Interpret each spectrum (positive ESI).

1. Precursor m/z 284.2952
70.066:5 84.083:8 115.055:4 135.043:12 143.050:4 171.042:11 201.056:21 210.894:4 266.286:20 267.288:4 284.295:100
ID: Likely formula C18H37NO ([M+H]+, ion C18H38NO+). Elutes at 587 s.

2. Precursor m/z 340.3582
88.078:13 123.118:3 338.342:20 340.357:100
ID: The ion is C22H46NO+. Elutes at 602 s.

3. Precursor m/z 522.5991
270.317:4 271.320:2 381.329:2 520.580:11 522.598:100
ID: Tentative composition C36H76N+. Elutes at 623 s.

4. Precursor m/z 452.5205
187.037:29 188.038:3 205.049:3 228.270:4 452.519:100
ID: Tentative composition C31H66N+. A better scan would help confirm this. Elutes at 629 s.

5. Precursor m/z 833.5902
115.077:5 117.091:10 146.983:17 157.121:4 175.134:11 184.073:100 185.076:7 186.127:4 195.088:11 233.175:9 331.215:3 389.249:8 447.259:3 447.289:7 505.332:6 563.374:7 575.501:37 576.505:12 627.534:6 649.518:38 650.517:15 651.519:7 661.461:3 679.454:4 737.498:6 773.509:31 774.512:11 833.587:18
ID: Tentatively the lipid PC 40:7 (C48H82NO8P, [M+H]+). What was isolated is the M+1 isotope of that ion. Elutes at 630 s.

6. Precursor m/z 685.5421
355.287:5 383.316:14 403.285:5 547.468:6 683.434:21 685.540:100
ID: Tentative composition C43H73O6+. Elutes at 637 s.

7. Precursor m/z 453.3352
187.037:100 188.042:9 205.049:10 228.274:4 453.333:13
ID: Tentative composition C28H46NaO3+. Elutes at 637 s.
Ranked candidates for C28H46O3 [M+Na]+: Cc1c(O)cc2c(c1C=O)OC(C)(CCCC(C)CCCC(C)CCCC(C)C)CC2, p=0.11; Cc1cc(O)c(C=O)c2c1OC(C)(CCCC(C)CCCC(C)CCCC(C)C)CC2, p=0.10; CC(=O)c1c(O)ccc2c1OC(C)(CCCC(C)CCCC(C)CCCC(C)C)CC2, p=0.06; CC(=O)c1cc2c(cc1O)OC(C)(CCCC(C)CCCC(C)CCCC(C)C)CC2, p=0.04; not listed, p=0.69
Fragment ions: 453.333 = C28H46NaO3+ (precursor); 187.037 = C9H8NaO3+

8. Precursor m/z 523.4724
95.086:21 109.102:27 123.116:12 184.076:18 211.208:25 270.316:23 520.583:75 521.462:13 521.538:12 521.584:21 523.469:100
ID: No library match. No formula scored well. Fragments with one fitting formula: 109.102 C8H13+, 95.086 C7H11+. Elutes at 644 s.

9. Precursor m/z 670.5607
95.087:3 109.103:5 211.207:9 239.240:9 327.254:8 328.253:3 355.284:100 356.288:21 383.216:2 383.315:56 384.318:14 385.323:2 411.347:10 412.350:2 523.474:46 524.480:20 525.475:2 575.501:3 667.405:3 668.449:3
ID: Likely formula C39H72O7 ([M+NH4]+, ion C39H76NO7+). Elutes at 645 s.
Fragment ions: 523.474 = C33H63O4+; 411.347 = C25H47O4+; 383.315 = C23H43O4+; 355.284 = C21H39O4+; 327.254 = C19H35O4+; 211.207 = C14H27O+

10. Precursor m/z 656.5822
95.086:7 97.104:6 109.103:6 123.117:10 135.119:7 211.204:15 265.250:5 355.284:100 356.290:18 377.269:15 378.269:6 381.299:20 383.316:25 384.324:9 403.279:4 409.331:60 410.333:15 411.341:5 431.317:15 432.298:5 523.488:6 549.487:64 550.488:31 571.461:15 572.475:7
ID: Likely formula C39H74O6 ([M+NH4]+, ion C39H78NO6+). Much of the strong signal is not assigned to this ion. Elutes at 646 s.

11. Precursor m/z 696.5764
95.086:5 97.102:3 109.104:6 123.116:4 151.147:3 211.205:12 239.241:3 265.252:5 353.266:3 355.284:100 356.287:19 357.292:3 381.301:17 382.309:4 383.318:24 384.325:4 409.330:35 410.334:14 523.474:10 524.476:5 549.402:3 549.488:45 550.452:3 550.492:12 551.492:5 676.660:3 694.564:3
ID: Tentative composition C41H78NO7+. Elutes at 650 s.
Fragment ions: 549.488 = C35H65O4+; 523.474 = C33H63O4+; 383.318 = C23H43O4+; 381.301 = C23H41O4+; 355.284 = C21H39O4+; 211.205 = C14H27O+; 95.086 = C7H11+

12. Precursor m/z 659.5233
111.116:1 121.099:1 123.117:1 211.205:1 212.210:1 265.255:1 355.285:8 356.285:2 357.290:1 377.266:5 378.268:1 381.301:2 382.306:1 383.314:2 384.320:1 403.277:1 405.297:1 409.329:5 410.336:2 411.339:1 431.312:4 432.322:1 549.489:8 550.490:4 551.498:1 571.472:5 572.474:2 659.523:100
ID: Tentative composition C39H72NaO6+. Elutes at 650 s.
Fragment ions: 659.523 = C39H72NaO6+ (precursor); 409.329 = C23H46NaO4+; 383.314 = C21H44NaO4+; 381.301 = C23H41O4+; 377.266 = C21H38NaO4+; 211.205 = C14H27O+; 123.117 = C9H15+

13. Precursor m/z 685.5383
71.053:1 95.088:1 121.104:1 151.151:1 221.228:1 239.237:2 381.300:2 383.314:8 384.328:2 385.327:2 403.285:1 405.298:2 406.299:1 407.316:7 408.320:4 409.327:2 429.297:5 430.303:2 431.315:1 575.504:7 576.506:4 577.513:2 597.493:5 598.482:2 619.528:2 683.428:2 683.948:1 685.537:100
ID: Tentative composition C41H74NaO6+. Elutes at 659 s.
Fragment ions: 685.537 = C41H74NaO6+ (precursor); 619.528 = C37H72NaO5+ loss of C4H2O; 429.297 = C25H42NaO4+; 405.298 = C23H42NaO4+; 383.314 = C21H44NaO4+; 239.237 = C16H31O+; 221.228 = C16H29+

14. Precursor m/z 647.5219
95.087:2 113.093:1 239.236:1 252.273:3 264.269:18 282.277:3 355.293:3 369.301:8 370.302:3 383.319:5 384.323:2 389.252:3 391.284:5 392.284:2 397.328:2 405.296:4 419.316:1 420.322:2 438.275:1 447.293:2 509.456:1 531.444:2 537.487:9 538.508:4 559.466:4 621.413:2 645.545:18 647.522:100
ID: The ion is C38H72NaO6+. A better scan would help confirm this. Elutes at 687 s.

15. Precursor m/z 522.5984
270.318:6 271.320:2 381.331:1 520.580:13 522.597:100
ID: The ion is C36H76N+. Elutes at 688 s.

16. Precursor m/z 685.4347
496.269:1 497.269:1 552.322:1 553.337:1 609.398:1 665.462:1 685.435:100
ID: Tentative composition C42H63NaO4P+. This ion alone may not settle the call. Elutes at 708 s.

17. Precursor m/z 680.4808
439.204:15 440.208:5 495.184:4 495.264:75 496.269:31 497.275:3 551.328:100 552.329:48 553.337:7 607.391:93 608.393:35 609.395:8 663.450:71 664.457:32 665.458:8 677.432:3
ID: Tentative composition C42H67NO4P+. A better scan would help confirm this. Elutes at 709 s.

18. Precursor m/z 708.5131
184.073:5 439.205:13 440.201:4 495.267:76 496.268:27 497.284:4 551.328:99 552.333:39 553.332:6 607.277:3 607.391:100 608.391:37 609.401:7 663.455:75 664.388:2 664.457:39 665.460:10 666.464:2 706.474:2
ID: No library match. Tentative formulas, best first: C44H71NO4P+ (70% of fragment height). Mass differences fit C2H7N to 663.455. Elutes at 709 s.

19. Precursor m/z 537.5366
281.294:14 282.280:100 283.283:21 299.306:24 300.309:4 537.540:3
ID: Tentatively N-[2-(hexadecanoylamino)ethyl]hexadecanamide, CCCCCCCCCCCCCCCC(=O)NCCNC(=O)CCCCCCCCCCCCCCC or a related isomer (C34H68N2O2, [M+H]+). Elutes at 718 s.
Ranked candidates for C34H68N2O2 [M+H]+: N-[2-(hexadecanoylamino)ethyl]hexadecanamide, CCCCCCCCCCCCCCCC(=O)NCCNC(=O)CCCCCCCCCCCCCCC, p=0.68; not listed, p=0.32
Fragment ions: 537.540 = C34H69N2O2+ (precursor); 299.306 = C18H39N2O+; 282.280 = C18H36NO+

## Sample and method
Source given for the study: food metagenome
Acquired on: maXis
Study design: A broad survey of food and beverage samples (plant, animal, fungal, complex foods and drinks) profiled by untargeted LC-MS/MS after a standard ethanol extraction. The design is a reference catalogue of many food types rather than a controlled intervention.
Sample metadata: method: C18 reverse phase UHPLC, ESI positive, Bruker maXis impact HD; extract: ethanol-water (19:1); material: Pizza_cheese_prepared_from_frozen_thick_crust; food category: food_source_complex; setting: solid material, frozen
Dataset: GFOP - Food - Beverage - Data set 1
Repository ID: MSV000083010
